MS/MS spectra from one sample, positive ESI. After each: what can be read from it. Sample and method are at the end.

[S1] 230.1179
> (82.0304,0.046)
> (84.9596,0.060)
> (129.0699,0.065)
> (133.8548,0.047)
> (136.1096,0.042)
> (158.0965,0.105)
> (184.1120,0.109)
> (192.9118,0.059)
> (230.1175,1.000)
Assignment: Ion formula probably C14H16NO2+. (p = 0.86). Elutes at 2.4 min.
Peak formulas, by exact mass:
m/z 230.1175 C14H16NO2+ (precursor)
m/z 184.1120 C13H14N+ (CH2O2 lost)
m/z 158.0965 C11H12N+ (C3H4O2 lost)
m/z 129.0699 C10H9+

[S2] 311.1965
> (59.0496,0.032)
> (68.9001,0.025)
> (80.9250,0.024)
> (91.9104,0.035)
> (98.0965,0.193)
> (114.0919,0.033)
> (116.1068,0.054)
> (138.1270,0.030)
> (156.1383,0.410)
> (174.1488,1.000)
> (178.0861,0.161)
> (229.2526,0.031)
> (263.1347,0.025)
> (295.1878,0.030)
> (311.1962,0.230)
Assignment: Ion formula probably C16H27N2O4+. (p = 0.75). Elutes at 2.7 min.
Ranked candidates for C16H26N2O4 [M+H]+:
CC(O)CN(CC(C)O)CC(C)OC(=O)Nc1ccccc1 (in silico) (15%)
something else (85%)
Peak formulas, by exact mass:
m/z 311.1962 C16H27N2O4+ (precursor)
m/z 178.0861 C10H12NO2+
m/z 174.1488 C9H20NO2+
m/z 156.1383 C9H18NO+
m/z 116.1068 C6H14NO+
m/z 98.0965 C6H12N+

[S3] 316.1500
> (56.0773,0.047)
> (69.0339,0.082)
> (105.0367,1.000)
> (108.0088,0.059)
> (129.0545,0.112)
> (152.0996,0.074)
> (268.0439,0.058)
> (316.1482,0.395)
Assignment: By mass alone: 129.0545 C6H9O3+, 69.0339 C4H5O+. Elutes at 3.2 min.

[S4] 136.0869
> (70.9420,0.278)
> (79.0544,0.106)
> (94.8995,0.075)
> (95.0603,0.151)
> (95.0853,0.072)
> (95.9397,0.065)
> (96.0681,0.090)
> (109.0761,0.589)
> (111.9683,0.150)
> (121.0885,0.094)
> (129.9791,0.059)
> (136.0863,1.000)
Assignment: Composition C7H10N3+; not identified further. A better scan would help confirm this. (p = 0.98). Elutes at 8.1 min.
Peak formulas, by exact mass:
m/z 136.0863 C7H10N3+ (precursor)
m/z 109.0761 C6H9N2+ (HCN lost)
m/z 95.0603 C5H7N2+ (C2H3N lost)
m/z 79.0544 C6H7+ (CH3N3 lost)

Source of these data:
Organism: Homo sapiens
Instrument: Q Exactive
Run details: method: C18 positive mode Q Exactive; extract: methanol-water (4:1); sampling clock time: 5:20; clinical group: sleep deprivation; time: Visit2; material: blood plasma
Data set: ONR Primary - Human-Plasma
